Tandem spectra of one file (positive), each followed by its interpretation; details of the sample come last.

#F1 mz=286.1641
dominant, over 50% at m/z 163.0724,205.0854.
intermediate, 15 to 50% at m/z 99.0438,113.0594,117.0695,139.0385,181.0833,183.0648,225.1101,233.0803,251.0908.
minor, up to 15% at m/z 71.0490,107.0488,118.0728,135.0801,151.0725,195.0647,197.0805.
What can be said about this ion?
C14H24NO5+; most likely C14H20O5 as [M+NH4]+. No structure assigned. Retention 3.2 min.

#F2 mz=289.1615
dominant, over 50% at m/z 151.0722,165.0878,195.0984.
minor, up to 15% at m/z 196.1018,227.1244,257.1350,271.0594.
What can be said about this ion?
The ion is C10H21N6O4+. Retention 3.1 min.

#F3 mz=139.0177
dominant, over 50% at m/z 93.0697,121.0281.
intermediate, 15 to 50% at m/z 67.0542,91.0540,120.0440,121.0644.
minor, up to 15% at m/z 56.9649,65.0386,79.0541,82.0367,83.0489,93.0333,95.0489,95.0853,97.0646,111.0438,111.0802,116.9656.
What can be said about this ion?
Fragments with one fitting formula: 65.0386 C5H5+. Retention 3.3 min.

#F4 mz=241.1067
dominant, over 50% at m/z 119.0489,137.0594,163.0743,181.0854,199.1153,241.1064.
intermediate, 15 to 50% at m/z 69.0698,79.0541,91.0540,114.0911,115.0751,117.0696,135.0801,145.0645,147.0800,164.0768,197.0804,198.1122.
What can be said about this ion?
Precursor loses C2H4O2 to 181.0854, C6H10O5 to 79.0541. C12H17O5+; most likely C12H16O5 as [M+H]+. No structure assigned. Retention 3.3 min.

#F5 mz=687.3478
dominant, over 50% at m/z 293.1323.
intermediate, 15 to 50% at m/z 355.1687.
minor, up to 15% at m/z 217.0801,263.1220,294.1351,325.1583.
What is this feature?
Tentative composition C24H48N12NaO10+. Another ion of the same compound would help confirm this. Retention 3.3 min.

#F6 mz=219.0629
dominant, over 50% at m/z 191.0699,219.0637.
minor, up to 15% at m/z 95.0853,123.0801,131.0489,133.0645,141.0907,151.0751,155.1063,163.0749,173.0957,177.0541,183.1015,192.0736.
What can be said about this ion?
The ion is C10H12NaO4+. Another ion of the same compound would help confirm this. Retention 3.2 min.

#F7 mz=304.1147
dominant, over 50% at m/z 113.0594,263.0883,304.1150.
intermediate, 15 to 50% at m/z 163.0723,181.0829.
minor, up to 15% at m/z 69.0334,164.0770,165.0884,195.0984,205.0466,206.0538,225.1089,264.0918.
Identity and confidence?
C14H19NNaO5+; most likely C14H19NO5 as [M+Na]+. No structure assigned. Retention 3.4 min.

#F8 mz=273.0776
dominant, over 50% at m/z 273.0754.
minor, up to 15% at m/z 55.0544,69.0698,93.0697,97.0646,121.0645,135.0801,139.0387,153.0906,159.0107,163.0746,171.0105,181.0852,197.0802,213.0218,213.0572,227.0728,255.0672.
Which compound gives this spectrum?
Precursor loses H2O to 255.0672, CH2O2 to 227.0728, C2H4O2 to 213.0572. Fragments with one fitting formula: 139.0387 C7H7O3+, 135.0801 C9H11O+, 69.0698 C5H9+. Candidate ion formulas, none certain: C12H17O5S+ 0.53. If right, neutral C12H16O5S, [M+H]+. Retention 3.2 min.

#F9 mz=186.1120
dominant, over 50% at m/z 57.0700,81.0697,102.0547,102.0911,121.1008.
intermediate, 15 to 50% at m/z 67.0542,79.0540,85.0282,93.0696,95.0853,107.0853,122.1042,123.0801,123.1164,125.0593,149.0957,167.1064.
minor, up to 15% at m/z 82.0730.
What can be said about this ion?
Precursor loses C5H7NO3 to 57.0700. C9H16NO3+; most likely C9H15NO3 as [M+H]+. No structure assigned. This scan alone may not settle the call. Retention 3.3 min.
Possible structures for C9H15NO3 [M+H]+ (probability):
  CC(=O)CC(=O)NC(=O)CC(C)C (in silico) (0.06)
  2-methyl-N-(3-oxobutanoyl)butanamide, CCC(C)C(=O)NC(=O)CC(C)=O (0.05)
  N-(3-oxobutanoyl)pentanamide, CCCCC(=O)NC(=O)CC(C)=O (0.04)
  other (0.85)

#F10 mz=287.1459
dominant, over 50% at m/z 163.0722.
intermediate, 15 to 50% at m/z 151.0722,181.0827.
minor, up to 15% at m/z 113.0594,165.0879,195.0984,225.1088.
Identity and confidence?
Candidate ion formulas, none certain: C12H24NaO6+ 0.11. Retention 3.3 min.

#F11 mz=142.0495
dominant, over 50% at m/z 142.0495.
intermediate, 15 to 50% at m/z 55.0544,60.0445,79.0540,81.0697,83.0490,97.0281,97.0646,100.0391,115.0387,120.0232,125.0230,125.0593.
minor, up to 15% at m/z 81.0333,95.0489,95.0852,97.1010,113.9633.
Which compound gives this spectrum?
Precursor loses NH3 to 125.0230, HCN to 115.0387, C2H2O to 100.0391, CH3NO to 97.0281. The ion is C6H8NO3+. This scan alone may not settle the call. Retention 3.1 min.

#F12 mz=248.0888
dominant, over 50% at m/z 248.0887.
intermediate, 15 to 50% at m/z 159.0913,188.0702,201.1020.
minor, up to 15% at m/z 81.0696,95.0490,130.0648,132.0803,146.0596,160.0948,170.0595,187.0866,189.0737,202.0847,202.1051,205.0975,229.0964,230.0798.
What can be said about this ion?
Tentative composition C11H15NNaO4+. This scan alone may not settle the call. Retention 3.2 min.

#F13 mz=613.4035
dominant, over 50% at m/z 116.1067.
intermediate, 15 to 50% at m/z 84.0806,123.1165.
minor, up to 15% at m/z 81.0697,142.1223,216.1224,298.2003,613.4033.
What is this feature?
Tentative composition C32H57N2O9+. Retention 3.2 min.

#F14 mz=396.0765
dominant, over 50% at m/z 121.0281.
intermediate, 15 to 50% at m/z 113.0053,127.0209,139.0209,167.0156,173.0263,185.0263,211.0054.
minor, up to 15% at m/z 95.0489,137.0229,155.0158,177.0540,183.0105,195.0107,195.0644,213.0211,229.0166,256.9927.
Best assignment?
Reads as calcium adduct ion (CaC16H22NO6S+). Retention 3.1 min.

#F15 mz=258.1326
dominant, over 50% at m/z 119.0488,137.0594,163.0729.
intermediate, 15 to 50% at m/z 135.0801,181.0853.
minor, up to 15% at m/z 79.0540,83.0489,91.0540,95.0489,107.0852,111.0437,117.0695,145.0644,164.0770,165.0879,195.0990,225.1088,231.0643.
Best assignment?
C12H20NO5+; most likely C12H16O5 as [M+NH4]+. No structure assigned. Retention 3.3 min.
Possible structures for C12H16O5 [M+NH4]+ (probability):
  Modiolide F, CC(=O)OC1C=CC(=O)OC(C)CC(O)C=C1 (0.10)
  other (0.90)

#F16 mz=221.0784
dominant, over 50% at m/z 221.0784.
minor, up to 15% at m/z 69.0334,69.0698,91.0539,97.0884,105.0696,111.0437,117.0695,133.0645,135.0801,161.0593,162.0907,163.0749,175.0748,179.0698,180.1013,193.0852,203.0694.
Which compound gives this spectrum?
Tentative composition C10H14NaO4+. This scan alone may not settle the call. Retention 3.1 min.

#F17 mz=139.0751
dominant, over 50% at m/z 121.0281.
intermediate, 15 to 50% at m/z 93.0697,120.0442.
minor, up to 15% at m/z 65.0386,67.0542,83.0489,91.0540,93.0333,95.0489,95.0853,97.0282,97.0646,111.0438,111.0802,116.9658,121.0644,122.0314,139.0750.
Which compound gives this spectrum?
Precursor loses CH2O2 to 93.0697. The ion is C8H11O2+. Much of the strong signal is not assigned to this ion. Retention 3.2 min.

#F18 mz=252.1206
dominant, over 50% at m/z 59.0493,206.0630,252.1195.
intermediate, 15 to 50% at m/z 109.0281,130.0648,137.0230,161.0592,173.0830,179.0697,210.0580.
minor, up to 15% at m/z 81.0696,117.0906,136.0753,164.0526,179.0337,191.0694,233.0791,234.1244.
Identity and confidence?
Tentative composition C11H19NNaO4+. This scan alone may not settle the call. Retention 3.2 min.

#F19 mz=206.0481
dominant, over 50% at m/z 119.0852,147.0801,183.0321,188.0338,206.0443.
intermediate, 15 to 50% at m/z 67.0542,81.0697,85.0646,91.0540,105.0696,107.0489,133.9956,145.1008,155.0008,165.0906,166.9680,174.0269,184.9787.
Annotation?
Fragments with one fitting formula: 91.0540 C7H7+, 85.0646 C5H9O+, 67.0542 C5H7+. Retention 3.2 min.

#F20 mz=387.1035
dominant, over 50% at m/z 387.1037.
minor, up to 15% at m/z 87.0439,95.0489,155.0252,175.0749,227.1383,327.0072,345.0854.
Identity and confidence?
Tentative composition C18H20NaO8+. Another ion of the same compound would help confirm this. Retention 3.1 min.

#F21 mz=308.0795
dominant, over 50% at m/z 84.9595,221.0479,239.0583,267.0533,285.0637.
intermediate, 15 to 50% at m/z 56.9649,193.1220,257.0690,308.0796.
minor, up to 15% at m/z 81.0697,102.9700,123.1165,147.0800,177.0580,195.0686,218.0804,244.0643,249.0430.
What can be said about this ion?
Reads as calcium adduct ion (CaC13H18NO5+). Retention 3.3 min.

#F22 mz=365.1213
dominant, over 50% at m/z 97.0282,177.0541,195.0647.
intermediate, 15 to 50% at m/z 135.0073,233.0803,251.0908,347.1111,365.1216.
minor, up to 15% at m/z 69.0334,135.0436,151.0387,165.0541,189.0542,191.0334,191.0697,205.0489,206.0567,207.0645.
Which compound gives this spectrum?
Precursor loses H2O to 347.1111, C5H8O4 to 233.0803. C18H21O8+; most likely C18H20O8 as [M+H]+. No structure assigned. Retention 3.1 min.

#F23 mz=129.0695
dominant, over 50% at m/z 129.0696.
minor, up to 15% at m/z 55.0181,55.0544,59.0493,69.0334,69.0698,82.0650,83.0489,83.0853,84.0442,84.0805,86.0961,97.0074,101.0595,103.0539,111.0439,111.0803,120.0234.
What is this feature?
Fragments with one fitting formula: 103.0539 C8H7+, 55.0544 C4H7+. Retention 3.1 min.

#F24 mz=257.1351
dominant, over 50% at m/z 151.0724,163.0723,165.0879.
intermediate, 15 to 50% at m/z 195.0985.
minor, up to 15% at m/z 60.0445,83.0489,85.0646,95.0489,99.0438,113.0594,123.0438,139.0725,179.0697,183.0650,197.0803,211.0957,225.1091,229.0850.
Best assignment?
Fragments with one fitting formula: 85.0646 C5H9O+, 60.0445 C2H6NO+. Candidate ion formulas, none certain: C11H22NaO5+ 0.11. Retention 3.1 min.

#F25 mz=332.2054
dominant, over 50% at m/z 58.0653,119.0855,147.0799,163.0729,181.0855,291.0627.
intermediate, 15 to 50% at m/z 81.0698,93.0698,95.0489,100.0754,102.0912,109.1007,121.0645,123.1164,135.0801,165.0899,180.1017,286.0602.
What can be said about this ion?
Tentative composition C16H30NO6+. This scan alone may not settle the call. Retention 3.2 min.

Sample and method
Species: Alternaria
Acquired on: Q Exactive
Material: fungal culture extract
Time: 3 weeks
Extract: ethyl acetate
Method: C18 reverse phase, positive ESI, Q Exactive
Title: Chemical and Genetic Fungal Diversity
Repository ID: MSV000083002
